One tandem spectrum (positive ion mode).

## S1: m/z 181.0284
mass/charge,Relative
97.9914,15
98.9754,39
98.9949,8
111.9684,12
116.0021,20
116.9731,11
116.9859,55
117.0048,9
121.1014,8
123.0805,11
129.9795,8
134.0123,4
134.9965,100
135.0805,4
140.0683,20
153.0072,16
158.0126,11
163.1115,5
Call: Reads as inorganic or metal-containing ion. This scan alone may not settle the call. Retention time: 304 s.

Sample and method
Source given for the study: environmental samples
Acquired on: Q Exactive
Material: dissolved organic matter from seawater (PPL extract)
Extract: solid phase extraction (PPL), methanol
Method: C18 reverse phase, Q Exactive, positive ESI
Project: Lab ETNP 2017 and 2018
